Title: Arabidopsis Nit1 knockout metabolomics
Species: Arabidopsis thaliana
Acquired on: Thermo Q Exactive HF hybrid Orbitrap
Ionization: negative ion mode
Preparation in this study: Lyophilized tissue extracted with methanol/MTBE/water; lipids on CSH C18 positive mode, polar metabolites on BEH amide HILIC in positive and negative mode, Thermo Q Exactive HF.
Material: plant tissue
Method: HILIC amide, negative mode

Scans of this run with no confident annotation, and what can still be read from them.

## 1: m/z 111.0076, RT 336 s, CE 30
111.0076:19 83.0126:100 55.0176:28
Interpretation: Ion C5H3O3-, likely [M-H]- of C5H4O3; structure open. This scan alone may not settle the call.
Peak assignments: 111.0076 C5H3O3- precursor; 83.0126 C4H3O2- loss of CO; 55.0176 C3H3O- loss of C2O2

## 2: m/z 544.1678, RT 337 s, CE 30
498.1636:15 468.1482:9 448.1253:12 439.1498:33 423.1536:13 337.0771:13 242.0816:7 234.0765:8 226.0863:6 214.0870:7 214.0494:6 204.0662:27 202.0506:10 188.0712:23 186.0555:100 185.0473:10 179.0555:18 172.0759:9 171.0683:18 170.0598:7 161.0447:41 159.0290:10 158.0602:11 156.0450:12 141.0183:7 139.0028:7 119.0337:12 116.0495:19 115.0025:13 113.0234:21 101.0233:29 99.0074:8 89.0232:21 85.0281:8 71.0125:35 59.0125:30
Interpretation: Best ion formula, uncertain: C23H30NO14-.
Peak assignments: 468.1482 C21H26NO11- loss of C2H4O3; 242.0816 C14H12NO3-; 234.0765 C12H12NO4-; 226.0863 C14H12NO2-; 214.0870 C13H12NO2-; 214.0494 C12H8NO3-; 204.0662 C11H10NO3-; 202.0506 C11H8NO3-; 188.0712 C11H10NO2-; 186.0555 C11H8NO2-; 179.0555 C6H11O6-; 172.0759 C11H10NO-; 170.0598 C11H8NO-; 161.0447 C6H9O5-; 159.0290 C6H7O5-; 158.0602 C10H8NO-; 156.0450 C10H6NO-; 141.0183 C6H5O4-; 119.0337 C4H7O4-; 116.0495 C8H6N-; 115.0025 C4H3O4-; 113.0234 C5H5O3-; 101.0233 C4H5O3-; 99.0074 C4H3O3-; 89.0232 C3H5O3-; 85.0281 C4H5O2-; 71.0125 C3H3O2-; 59.0125 C2H3O2-

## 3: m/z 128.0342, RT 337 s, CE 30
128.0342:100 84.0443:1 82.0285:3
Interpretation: Composition C5H6NO3-; not identified further. Likely class: Carboxylic acids and derivatives.
Peak assignments: 128.0342 C5H6NO3- precursor; 84.0443 C4H6NO- loss of CO2; 82.0285 C4H4NO- loss of CH2O2

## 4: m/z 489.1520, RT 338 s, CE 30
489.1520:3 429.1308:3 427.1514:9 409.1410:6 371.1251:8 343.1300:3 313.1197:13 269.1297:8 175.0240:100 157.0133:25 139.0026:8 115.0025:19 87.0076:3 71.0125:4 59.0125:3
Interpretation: Precursor loses C6H8O6 to 313.1197. Formula candidates: C21H30O11P- 0.64; C28H25O8- 0.20. Top candidate: [M-H]- of C21H31O11P. Assuming C21H30O11P-: fragment formulas: 427.1514 C20H28O8P-, 409.1410 C20H26O7P-, 371.1251 C17H24O7P-, 313.1197 C15H22O5P-, 269.1297 C14H22O3P-, 175.0240 C6H7O6-, 157.0133 C6H5O5-, 115.0025 C4H3O4-, 71.0125 C3H3O2-. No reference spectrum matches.

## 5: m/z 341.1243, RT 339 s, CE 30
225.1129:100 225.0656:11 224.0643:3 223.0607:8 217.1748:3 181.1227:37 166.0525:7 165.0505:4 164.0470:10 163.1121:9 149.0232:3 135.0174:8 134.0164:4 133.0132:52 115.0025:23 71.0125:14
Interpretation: Best ion formula, uncertain: C16H21O8-.
Peak assignments: 225.1129 C12H17O4-; 223.0607 C11H11O5-; 181.1227 C11H17O2-; 163.1121 C11H15O-; 133.0132 C4H5O5-; 115.0025 C4H3O4-; 71.0125 C3H3O2-

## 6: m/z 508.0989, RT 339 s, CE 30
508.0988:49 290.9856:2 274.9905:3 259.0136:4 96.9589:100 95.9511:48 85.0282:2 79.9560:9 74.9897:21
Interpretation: [M-H]- of C16H31NO11S3; probably (Methylsulfonyl)octyl glucosinolate, CS(=O)(=O)CCCCCCCCC(=NOS(=O)(=O)O)SC1OC(CO)C(O)C(O)C1O or a near isomer. Likely class: Organooxygen compounds.
Peak assignments: 508.0988 C16H30NO11S3- precursor; 96.9589 HO4S-; 74.9897 C2H3OS-
Possible structures for C16H31NO11S3 [M-H]- (probability): 0.22 (Methylsulfonyl)octyl glucosinolate, CS(=O)(=O)CCCCCCCCC(=NOS(=O)(=O)O)SC1OC(CO)C(O)C(O)C1O; 0.78 other

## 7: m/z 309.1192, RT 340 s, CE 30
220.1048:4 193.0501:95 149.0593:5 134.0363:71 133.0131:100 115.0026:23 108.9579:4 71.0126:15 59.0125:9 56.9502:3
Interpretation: Best ion formula, uncertain: C12H21O9-. This scan alone may not settle the call.
Peak assignments: 193.0501 C10H9O4-; 149.0593 C9H9O2-; 133.0131 C4H5O5-; 115.0026 C4H3O4-; 71.0126 C3H3O2-; 59.0125 C2H3O2-

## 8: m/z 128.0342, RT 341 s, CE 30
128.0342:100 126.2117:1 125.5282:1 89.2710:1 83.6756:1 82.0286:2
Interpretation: Composition C5H6NO3-; not identified further. This scan alone may not settle the call.

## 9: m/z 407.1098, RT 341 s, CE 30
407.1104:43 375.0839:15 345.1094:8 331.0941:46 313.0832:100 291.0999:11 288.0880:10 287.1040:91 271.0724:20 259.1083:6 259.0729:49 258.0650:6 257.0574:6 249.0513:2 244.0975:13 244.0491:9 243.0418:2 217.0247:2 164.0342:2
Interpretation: Best ion formula, uncertain: C17H24ClO9-. This ion alone may not settle the call.
Peak assignments: 407.1104 C17H24ClO9- precursor; 375.0839 C16H20ClO8- loss of CH4O; 345.1094 C16H22ClO6- loss of CH2O3; 331.0941 C15H20ClO6- loss of C2H4O3; 313.0832 C15H18ClO5- loss of C2H6O4; 291.0999 C13H20ClO5-; 287.1040 C14H20ClO4-; 271.0724 C13H16ClO4-; 259.1083 C13H20ClO3-; 259.0729 C12H16ClO4-; 257.0574 C12H14ClO4-

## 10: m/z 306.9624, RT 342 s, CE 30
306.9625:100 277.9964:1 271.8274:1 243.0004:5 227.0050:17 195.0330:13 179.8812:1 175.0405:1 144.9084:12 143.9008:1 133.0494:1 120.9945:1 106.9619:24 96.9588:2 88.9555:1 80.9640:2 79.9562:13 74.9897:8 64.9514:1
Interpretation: Probably not a sample metabolite as such: magnesium adduct ion, MgC10H4N2O6Cl-.

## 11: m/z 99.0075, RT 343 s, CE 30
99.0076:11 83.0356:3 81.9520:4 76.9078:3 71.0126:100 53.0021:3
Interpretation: Ion C4H3O3-, likely [M-H]- of C4H4O3; structure open.
Peak assignments: 99.0076 C4H3O3- precursor; 71.0126 C3H3O2- loss of CO

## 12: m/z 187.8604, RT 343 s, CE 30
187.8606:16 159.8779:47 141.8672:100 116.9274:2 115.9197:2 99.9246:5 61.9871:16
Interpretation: Likely inorganic or metal-containing ion.

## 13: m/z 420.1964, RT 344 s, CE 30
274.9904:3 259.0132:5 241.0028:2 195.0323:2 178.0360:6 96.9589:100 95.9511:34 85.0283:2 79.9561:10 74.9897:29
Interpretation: Formula candidates: C21H30N3O4S- 0.35. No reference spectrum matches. The spectrum may be mixed.

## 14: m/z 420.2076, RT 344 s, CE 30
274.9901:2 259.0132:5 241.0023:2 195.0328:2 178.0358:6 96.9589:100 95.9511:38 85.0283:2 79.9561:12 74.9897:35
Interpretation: Formula candidates: C19H34NO7S- 0.26. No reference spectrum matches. The spectrum may be mixed.

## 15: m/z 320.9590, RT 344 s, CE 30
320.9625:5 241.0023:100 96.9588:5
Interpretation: Ion C6H9O11S2-, likely [M-H]- of C6H10O11S2; structure open.
Peak assignments: 241.0023 C6H9O8S- loss of SO3; 96.9588 HO4S-
Possible structures for C6H10O11S2 [M-H]- (probability): 0.32 O=S(=O)(O)OC1C2COC(O2)C(OS(=O)(=O)O)C1O; 0.68 other
